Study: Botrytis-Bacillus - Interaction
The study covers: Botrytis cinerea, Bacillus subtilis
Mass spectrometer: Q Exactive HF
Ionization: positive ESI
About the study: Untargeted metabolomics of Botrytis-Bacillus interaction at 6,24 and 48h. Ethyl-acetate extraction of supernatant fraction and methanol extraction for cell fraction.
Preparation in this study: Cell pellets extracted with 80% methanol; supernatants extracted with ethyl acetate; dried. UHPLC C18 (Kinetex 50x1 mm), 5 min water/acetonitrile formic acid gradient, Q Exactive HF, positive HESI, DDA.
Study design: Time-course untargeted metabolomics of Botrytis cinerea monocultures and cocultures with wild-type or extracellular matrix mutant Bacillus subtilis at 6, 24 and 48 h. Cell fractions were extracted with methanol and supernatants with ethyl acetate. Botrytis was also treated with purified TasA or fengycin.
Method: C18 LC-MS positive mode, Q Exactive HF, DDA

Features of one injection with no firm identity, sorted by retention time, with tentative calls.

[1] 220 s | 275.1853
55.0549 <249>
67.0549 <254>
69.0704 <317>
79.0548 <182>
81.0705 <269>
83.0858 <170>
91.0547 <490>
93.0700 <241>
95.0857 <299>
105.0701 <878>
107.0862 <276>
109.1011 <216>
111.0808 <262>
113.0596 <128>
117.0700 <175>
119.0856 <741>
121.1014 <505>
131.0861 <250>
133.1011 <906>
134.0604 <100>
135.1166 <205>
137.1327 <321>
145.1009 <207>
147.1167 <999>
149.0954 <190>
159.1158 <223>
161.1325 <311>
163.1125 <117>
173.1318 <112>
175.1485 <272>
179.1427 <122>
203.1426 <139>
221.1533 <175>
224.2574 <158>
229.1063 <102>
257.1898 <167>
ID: Mass differences fit 3 H2O to 221.1533. Fragments: 147.1167 C11H15+, 133.1011 C10H13+, 119.0856 C9H11+, 105.0701 C8H9+. C14H27O5+; most likely C14H26O5 as [M+H]+. No structure assigned. Estimated probability 0.73.

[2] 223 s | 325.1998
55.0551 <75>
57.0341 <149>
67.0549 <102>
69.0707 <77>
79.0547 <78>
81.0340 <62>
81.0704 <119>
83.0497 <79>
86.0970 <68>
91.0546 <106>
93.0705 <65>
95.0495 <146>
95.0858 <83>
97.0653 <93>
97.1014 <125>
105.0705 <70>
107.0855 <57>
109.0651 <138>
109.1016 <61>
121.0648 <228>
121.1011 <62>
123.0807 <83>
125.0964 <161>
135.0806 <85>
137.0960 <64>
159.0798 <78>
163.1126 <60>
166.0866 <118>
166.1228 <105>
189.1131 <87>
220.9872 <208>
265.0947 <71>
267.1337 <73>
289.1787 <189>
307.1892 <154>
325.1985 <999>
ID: Mass differences fit H2O to 307.1892, 2 H2O to 289.1787. By mass alone: 125.0964 C8H13O+, 121.0648 C8H9O+, 95.0495 C6H7O+.

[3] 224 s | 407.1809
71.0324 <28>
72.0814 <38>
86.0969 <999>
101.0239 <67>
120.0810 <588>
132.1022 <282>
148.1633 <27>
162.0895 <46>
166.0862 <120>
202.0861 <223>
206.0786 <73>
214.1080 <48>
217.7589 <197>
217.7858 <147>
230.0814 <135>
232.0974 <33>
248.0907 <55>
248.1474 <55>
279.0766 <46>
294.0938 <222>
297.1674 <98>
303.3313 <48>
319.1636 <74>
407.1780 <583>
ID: By mass alone: 132.1022 C6H14NO2+, 120.0810 C8H10N+, 86.0969 C5H12N+. Possible markers: 120.0810 (phenylalanine immonium), 86.0969 (leucine or isoleucine immonium). Candidate ion formulas, none certain: C20H27N2O7+ (score 0.29, explains 66%).

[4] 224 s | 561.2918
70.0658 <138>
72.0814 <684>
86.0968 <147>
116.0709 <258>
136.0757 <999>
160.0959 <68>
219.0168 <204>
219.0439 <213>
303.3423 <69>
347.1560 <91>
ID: By mass alone: 136.0757 C8H10NO+, 116.0709 C5H10NO2+, 72.0814 C4H10N+. Possible markers: 136.0757 (tyrosine immonium). Candidate ion formulas, none certain: C28H41N4O8+ (score 0.11, explains 87%).

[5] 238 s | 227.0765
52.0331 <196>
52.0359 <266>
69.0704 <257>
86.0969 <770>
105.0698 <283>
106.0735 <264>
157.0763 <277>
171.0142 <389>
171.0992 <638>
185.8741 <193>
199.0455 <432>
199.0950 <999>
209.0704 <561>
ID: Mass differences fit C2H4 to 199.0455, C4H8 to 171.0142.

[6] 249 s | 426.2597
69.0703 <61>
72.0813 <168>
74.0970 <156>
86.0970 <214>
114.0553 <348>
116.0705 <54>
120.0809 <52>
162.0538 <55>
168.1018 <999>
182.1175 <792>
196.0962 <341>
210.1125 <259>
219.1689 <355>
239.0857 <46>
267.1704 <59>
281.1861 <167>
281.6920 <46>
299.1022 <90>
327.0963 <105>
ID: By mass alone: 114.0553 C5H8NO2+, 86.0970 C5H12N+, 72.0813 C4H10N+. Possible markers: 86.0970 (leucine or isoleucine immonium).

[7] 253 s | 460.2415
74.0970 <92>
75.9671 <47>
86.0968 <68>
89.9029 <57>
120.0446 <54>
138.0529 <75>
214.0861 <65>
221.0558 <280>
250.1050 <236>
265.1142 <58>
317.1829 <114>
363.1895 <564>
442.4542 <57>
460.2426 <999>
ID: C22H35N3NaO6+; most likely C22H35N3O6 as [M+Na]+. No structure assigned. Likely class: Carboxylic acids and derivatives. Another ion of the same compound would help confirm this. Estimated probability 0.72.

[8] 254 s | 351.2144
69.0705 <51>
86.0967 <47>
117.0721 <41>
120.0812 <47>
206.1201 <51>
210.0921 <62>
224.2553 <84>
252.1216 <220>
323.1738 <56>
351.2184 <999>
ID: By mass alone: 120.0812 C8H10N+, 86.0967 C5H12N+, 69.0705 C5H9+. Possible markers: 120.0812 (phenylalanine immonium), 86.0967 (leucine or isoleucine immonium).
